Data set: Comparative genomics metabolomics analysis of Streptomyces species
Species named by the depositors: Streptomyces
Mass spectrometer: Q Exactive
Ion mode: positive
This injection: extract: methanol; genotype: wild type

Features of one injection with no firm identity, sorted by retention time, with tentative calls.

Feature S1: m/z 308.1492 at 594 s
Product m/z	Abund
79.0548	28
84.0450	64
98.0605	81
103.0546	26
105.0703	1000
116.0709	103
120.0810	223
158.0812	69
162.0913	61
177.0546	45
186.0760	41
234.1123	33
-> Ion C16H22NO5+, likely [M+H]+ of C16H21NO5; structure open. Class: Carboxylic acids and derivatives. A better scan would help confirm this. Estimated probability 0.86.
Structure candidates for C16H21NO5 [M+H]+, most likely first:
  COC(=O)CCCC(=O)NC(Cc1ccccc1)C(=O)OC (in silico) 0.11
  COC(=O)C(Cc1ccccc1)NC(=O)CCCCC(=O)O 0.03
  something else 0.86
Peak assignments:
  84.0450 C4H6NO+
  98.0605 C5H8NO+
  105.0703 C8H9+
  116.0709 C5H10NO2+
  120.0810 C8H10N+
  158.0812 C7H12NO3+
  162.0913 C10H12NO+
  177.0546 C10H9O3+
  186.0760 C8H12NO4+

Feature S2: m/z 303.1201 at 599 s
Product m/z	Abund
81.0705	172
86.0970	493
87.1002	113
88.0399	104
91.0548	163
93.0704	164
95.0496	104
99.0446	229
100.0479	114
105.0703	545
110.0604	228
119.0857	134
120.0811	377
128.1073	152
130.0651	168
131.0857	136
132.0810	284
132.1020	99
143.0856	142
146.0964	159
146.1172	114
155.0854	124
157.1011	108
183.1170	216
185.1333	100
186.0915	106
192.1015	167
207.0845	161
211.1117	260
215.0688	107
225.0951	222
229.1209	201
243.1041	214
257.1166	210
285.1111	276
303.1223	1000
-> Neutral losses: H2O to 285.1111, C2H2O3 to 229.1209. Small ions: 157.1011 C12H13+, 146.0964 C10H12N+, 143.0856 C11H11+, 132.1020 C6H14NO2+, 132.0810 C9H10N+, 131.0857 C10H11+, 130.0651 C9H8N+, 128.1073 C7H14NO+, 120.0811 C8H10N+, 119.0857 C9H11+, 110.0604 C6H8NO+, 105.0703 C8H9+, 99.0446 C5H7O2+, 95.0496 C6H7O+, 93.0704 C7H9+, 91.0548 C7H7+, 88.0399 C3H6NO2+, 86.0970 C5H12N+, 81.0705 C6H9+. Often a marker: 130.0651 (indole methylene), 120.0811 (phenylalanine immonium), 91.0548 (benzyl or tropylium); isomers are possible. Formula: undetermined. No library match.

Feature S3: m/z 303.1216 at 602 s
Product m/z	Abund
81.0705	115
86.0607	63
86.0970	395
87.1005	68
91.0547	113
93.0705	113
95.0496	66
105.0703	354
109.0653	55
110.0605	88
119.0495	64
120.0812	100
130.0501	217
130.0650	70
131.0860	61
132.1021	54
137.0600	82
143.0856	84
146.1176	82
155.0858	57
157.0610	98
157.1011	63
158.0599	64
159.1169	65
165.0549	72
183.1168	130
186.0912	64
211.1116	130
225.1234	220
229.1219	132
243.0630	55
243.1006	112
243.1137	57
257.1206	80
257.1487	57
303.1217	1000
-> Neutral losses: C2H4O2 to 243.1006, C2H2O3 to 229.1219. Ranked ion formulas (unconfirmed): C11H20N4O4P+ (91% of fragment height). If right, neutral C11H19N4O4P, [M+H]+. Assuming C11H20N4O4P+: assigned ions: 158.0599 C10H8NO+, 130.0650 C9H8N+, 120.0812 C8H10N+, 119.0495 C8H7O+, 110.0605 C6H8NO+, 109.0653 C7H9O+, 105.0703 C8H9+, 95.0496 C6H7O+, 93.0705 C7H9+, 91.0547 C7H7+, 86.0970 C5H12N+, 86.0607 C4H8NO+, 81.0705 C6H9+. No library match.

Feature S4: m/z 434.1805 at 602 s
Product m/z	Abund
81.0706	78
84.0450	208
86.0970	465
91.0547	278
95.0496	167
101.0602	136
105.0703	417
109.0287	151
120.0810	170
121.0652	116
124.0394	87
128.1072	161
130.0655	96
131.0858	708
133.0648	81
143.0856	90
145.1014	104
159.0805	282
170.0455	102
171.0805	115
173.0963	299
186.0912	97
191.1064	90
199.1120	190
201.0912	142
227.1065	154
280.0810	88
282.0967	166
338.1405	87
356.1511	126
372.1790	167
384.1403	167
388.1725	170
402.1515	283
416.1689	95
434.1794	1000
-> Best ion formula, uncertain: C22H28NO8+. Estimated probability 0.63.
Peak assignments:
  81.0706 C6H9+
  84.0450 C4H6NO+
  86.0970 C5H12N+
  91.0547 C7H7+
  95.0496 C6H7O+
  101.0602 C5H9O2+
  105.0703 C8H9+
  109.0287 C6H5O2+
  120.0810 C8H10N+
  121.0652 C8H9O+
  124.0394 C6H6NO2+
  128.1072 C7H14NO+
  130.0655 C9H8N+
  131.0858 C10H11+
  133.0648 C9H9O+
  143.0856 C11H11+
  145.1014 C11H13+
  159.0805 C11H11O+
  170.0455 C7H8NO4+
  171.0805 C12H11O+
  173.0963 C12H13O+
  186.0912 C12H12NO+
  191.1064 C12H15O2+
  199.1120 C14H15O+
  201.0912 C13H13O2+
  227.1065 C15H15O2+
  338.1405 C20H20NO4+
  356.1511 C20H22NO5+
  434.1794 C22H28NO8+ (precursor)

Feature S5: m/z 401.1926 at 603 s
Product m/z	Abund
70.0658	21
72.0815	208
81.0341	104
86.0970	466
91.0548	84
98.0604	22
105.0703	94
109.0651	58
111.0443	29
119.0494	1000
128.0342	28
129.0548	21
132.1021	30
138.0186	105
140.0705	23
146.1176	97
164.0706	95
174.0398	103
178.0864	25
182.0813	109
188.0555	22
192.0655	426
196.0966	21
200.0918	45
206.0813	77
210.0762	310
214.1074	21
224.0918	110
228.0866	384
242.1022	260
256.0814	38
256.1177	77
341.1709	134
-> Best ion formula, uncertain: C18H29N2O8+. Estimated probability 0.65.
Peak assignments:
  72.0815 C4H10N+
  81.0341 C5H5O+
  86.0970 C5H12N+
  91.0548 C7H7+
  105.0703 C8H9+
  109.0651 C7H9O+
  119.0494 C8H7O+
  138.0186 C6H4NO3+
  146.1176 C7H16NO2+
  164.0706 C9H10NO2+
  174.0398 C6H8NO5+
  182.0813 C9H12NO3+
  192.0655 C10H10NO3+
  200.0918 C9H14NO4+
  206.0813 C11H12NO3+
  210.0762 C10H12NO4+
  224.0918 C11H14NO4+
  228.0866 C10H14NO5+
  242.1022 C11H16NO5+
  256.1177 C12H18NO5+
  341.1709 C16H25N2O6+

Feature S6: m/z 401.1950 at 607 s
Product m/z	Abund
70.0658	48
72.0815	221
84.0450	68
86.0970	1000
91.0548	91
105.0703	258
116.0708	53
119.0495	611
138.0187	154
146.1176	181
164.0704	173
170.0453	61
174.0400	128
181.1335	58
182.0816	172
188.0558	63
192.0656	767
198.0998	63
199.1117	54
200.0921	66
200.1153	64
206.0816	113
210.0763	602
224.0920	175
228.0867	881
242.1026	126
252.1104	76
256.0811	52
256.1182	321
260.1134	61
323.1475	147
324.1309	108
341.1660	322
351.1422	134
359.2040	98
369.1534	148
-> Neutral losses: C6H6 to 323.1475. Small ions: 174.0400 C6H8NO5+, 170.0453 C7H8NO4+, 146.1176 C7H16NO2+, 116.0708 C5H10NO2+, 105.0703 C8H9+, 91.0548 C7H7+, 86.0970 C5H12N+, 84.0450 C4H6NO+, 72.0815 C4H10N+. Often a marker: 86.0970 (leucine or isoleucine immonium); isomers are possible. Formula: undetermined. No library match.

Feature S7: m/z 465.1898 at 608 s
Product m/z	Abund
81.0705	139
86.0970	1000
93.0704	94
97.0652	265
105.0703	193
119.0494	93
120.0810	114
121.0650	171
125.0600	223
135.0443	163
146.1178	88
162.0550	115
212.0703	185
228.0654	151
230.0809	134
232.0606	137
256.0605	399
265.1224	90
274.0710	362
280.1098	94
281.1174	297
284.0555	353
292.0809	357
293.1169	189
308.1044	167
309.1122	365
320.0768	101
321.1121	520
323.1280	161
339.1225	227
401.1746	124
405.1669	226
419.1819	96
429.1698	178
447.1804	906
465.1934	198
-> Neutral losses: H2O to 447.1804, 2 H2O to 429.1698, CH2O2 + H2O to 401.1746. Ranked ion formulas (unconfirmed): C21H30N4O6P+ (96% of fragment height); C26H26N4NaO3+ (90% of fragment height). If right, neutral C21H29N4O6P, [M+H]+. Assuming C21H30N4O6P+: fragment formulas: 447.1804 C21H28N4O5P+, 429.1698 C21H26N4O4P+, 401.1746 C20H26N4O3P+, 308.1044 C15H19NO4P+, 280.1098 C14H19NO3P+, 230.0809 C13H12NO3+, 228.0654 C13H10NO3+, 212.0703 C13H10NO2+, 162.0550 C9H8NO2+, 146.1178 C7H16NO2+, 125.0600 C7H9O2+, 120.0810 C8H10N+, 119.0494 C8H7O+, 105.0703 C8H9+, 97.0652 C6H9O+, 93.0704 C7H9+, 86.0970 C5H12N+, 81.0705 C6H9+. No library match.

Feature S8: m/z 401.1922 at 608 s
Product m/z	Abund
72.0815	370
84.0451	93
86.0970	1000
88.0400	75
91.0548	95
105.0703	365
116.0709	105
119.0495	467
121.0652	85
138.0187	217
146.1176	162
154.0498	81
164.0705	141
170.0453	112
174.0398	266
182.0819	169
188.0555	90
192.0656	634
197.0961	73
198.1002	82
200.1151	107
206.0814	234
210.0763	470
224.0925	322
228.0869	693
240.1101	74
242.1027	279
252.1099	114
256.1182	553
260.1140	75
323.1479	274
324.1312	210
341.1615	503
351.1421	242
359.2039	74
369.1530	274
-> Best ion formula, uncertain: C18H29N2O8+. Estimated probability 0.65.
Peak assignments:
  72.0815 C4H10N+
  84.0451 C4H6NO+
  86.0970 C5H12N+
  88.0400 C3H6NO2+
  91.0548 C7H7+
  105.0703 C8H9+
  116.0709 C5H10NO2+
  119.0495 C8H7O+
  121.0652 C8H9O+
  138.0187 C6H4NO3+
  146.1176 C7H16NO2+
  154.0498 C7H8NO3+
  164.0705 C9H10NO2+
  170.0453 C7H8NO4+
  174.0398 C6H8NO5+
  182.0819 C9H12NO3+
  188.0555 C7H10NO5+
  192.0656 C10H10NO3+
  197.0961 C14H13O+
  206.0814 C11H12NO3+
  210.0763 C10H12NO4+
  224.0925 C11H14NO4+
  228.0869 C10H14NO5+
  242.1027 C11H16NO5+
  256.1182 C12H18NO5+
  260.1140 C11H18NO6+
  324.1312 C15H20N2O6+•

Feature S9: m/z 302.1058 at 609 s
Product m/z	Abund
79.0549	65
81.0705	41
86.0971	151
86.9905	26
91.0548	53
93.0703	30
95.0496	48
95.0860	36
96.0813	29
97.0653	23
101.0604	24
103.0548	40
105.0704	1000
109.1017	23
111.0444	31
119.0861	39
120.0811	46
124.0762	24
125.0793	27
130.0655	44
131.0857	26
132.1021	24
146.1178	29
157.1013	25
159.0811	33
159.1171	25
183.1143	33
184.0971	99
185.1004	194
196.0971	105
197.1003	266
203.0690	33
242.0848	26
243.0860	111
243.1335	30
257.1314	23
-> Best ion formula, uncertain: C13H20NO5S+. Estimated probability 0.60.
Peak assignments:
  79.0549 C6H7+
  81.0705 C6H9+
  86.0971 C5H12N+
  91.0548 C7H7+
  95.0496 C6H7O+
  103.0548 C8H7+
  105.0704 C8H9+
  120.0811 C8H10N+
  130.0655 C9H8N+
  184.0971 C9H14NO3+
  185.1004 C10H17OS+
  196.0971 C10H14NO3+
  197.1003 C11H17OS+

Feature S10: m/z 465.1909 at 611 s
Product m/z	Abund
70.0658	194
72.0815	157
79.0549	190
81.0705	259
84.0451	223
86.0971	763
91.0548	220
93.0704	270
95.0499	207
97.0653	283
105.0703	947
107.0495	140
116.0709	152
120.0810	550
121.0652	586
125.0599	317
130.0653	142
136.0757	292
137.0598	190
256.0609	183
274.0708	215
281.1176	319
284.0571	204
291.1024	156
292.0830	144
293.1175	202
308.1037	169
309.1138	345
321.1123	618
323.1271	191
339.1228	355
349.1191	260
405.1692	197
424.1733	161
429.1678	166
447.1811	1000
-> Neutral losses: H2O to 447.1811. Small ions: 136.0757 C8H10NO+, 130.0653 C9H8N+, 125.0599 C7H9O2+, 121.0652 C8H9O+, 120.0810 C8H10N+, 116.0709 C5H10NO2+, 107.0495 C7H7O+, 105.0703 C8H9+, 97.0653 C6H9O+, 95.0499 C6H7O+, 93.0704 C7H9+, 91.0548 C7H7+, 86.0971 C5H12N+, 84.0451 C4H6NO+, 81.0705 C6H9+, 79.0549 C6H7+, 70.0658 C4H8N+. Often a marker: 136.0757 (tyrosine immonium), 120.0810 (phenylalanine immonium), 91.0548 (benzyl or tropylium); isomers are possible. Formula: undetermined. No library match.

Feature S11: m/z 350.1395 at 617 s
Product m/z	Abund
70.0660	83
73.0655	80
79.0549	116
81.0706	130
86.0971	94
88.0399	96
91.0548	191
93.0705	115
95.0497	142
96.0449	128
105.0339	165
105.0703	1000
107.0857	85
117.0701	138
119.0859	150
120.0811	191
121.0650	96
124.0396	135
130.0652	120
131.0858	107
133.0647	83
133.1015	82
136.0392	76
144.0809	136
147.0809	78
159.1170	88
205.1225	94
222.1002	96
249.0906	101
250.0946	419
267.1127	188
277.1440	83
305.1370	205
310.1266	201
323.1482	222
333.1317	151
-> Best ion formula, uncertain: C21H20NO4+. A better scan would help confirm this. Estimated probability 0.84.
Peak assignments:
  70.0660 C4H8N+
  73.0655 C4H9O+
  79.0549 C6H7+
  81.0706 C6H9+
  86.0971 C5H12N+
  88.0399 C3H6NO2+
  91.0548 C7H7+
  93.0705 C7H9+
  95.0497 C6H7O+
  96.0449 C5H6NO+
  105.0339 C7H5O+
  105.0703 C8H9+
  107.0857 C8H11+
  117.0701 C9H9+
  119.0859 C9H11+
  120.0811 C8H10N+
  121.0650 C8H9O+
  124.0396 C6H6NO2+
  130.0652 C9H8N+
  131.0858 C10H11+
  133.0647 C9H9O+
  133.1015 C10H13+
  136.0392 C7H6NO2+
  144.0809 C10H10N+
  147.0809 C10H11O+
  159.1170 C12H15+
  249.0906 C17H13O2+

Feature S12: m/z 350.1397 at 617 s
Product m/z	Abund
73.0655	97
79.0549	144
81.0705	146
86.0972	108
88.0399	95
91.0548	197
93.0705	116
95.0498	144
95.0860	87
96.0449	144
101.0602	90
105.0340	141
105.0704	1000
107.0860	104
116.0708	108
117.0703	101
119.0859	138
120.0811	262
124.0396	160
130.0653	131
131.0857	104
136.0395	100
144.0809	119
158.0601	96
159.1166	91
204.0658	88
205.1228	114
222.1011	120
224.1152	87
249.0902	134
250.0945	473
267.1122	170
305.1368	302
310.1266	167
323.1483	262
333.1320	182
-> Best ion formula, uncertain: C21H20NO4+. A better scan would help confirm this. Estimated probability 0.82.
Peak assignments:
  73.0655 C4H9O+
  79.0549 C6H7+
  81.0705 C6H9+
  86.0972 C5H12N+
  88.0399 C3H6NO2+
  91.0548 C7H7+
  93.0705 C7H9+
  95.0498 C6H7O+
  95.0860 C7H11+
  96.0449 C5H6NO+
  101.0602 C5H9O2+
  105.0340 C7H5O+
  105.0704 C8H9+
  107.0860 C8H11+
  116.0708 C5H10NO2+
  117.0703 C9H9+
  119.0859 C9H11+
  120.0811 C8H10N+
  124.0396 C6H6NO2+
  130.0653 C9H8N+
  131.0857 C10H11+
  136.0395 C7H6NO2+
  144.0809 C10H10N+
  158.0601 C10H8NO+
  159.1166 C12H15+
  204.0658 C11H10NO3+

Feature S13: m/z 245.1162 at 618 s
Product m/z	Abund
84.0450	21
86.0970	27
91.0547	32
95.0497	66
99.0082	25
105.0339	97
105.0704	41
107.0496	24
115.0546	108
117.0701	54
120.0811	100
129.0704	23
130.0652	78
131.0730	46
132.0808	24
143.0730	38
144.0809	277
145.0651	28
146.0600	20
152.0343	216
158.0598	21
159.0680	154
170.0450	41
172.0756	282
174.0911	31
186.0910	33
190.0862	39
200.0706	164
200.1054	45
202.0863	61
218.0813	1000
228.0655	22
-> Small ions: 120.0811 C8H10N+, 117.0701 C9H9+, 115.0546 C9H7+, 95.0497 C6H7O+. Formula: undetermined. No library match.

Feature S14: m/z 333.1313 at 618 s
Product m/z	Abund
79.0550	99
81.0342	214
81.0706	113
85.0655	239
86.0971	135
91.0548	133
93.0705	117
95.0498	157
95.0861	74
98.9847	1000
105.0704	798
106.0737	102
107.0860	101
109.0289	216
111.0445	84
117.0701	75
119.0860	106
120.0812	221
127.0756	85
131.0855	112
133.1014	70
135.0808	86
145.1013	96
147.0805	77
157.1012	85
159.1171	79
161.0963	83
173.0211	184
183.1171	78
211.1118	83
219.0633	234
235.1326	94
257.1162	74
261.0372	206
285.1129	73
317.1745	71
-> Small ions: 159.1171 C12H15+, 157.1012 C12H13+, 145.1013 C11H13+, 135.0808 C9H11O+, 133.1014 C10H13+, 131.0855 C10H11+, 127.0756 C7H11O2+, 120.0812 C8H10N+, 119.0860 C9H11+, 117.0701 C9H9+, 111.0445 C6H7O2+, 109.0289 C6H5O2+, 107.0860 C8H11+, 105.0704 C8H9+, 95.0861 C7H11+, 95.0498 C6H7O+, 93.0705 C7H9+, 91.0548 C7H7+, 86.0971 C5H12N+, 85.0655 C5H9O+, 81.0706 C6H9+, 81.0342 C5H5O+. Often a marker: 120.0812 (phenylalanine immonium); isomers are possible. Formula: undetermined. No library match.

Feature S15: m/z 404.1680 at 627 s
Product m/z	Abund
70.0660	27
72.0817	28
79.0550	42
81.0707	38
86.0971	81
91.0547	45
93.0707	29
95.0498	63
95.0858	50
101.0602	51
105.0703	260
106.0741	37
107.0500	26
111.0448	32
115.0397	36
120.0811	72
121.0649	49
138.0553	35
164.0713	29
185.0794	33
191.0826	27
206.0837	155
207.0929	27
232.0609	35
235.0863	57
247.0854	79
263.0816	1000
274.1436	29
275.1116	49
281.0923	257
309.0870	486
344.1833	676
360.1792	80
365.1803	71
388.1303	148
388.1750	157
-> Best ion formula, uncertain: C19H27NNaO7+. This ion alone may not settle the call.

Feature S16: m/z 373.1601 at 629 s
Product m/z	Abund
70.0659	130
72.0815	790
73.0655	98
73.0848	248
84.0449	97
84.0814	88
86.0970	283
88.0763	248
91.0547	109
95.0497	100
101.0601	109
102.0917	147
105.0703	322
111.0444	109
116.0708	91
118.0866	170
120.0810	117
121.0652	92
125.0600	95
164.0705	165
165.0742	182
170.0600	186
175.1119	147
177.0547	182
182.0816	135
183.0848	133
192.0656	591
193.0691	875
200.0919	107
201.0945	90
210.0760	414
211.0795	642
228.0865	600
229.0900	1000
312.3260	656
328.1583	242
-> Small ions: 125.0600 C7H9O2+, 121.0652 C8H9O+, 120.0810 C8H10N+, 118.0866 C5H12NO2+, 116.0708 C5H10NO2+, 111.0444 C6H7O2+, 105.0703 C8H9+, 102.0917 C5H12NO+, 101.0601 C5H9O2+, 95.0497 C6H7O+, 91.0547 C7H7+, 88.0763 C4H10NO+, 86.0970 C5H12N+, 84.0814 C5H10N+, 84.0449 C4H6NO+, 72.0815 C4H10N+. Often a marker: 86.0970 (leucine or isoleucine immonium); isomers are possible. Formula: undetermined. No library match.
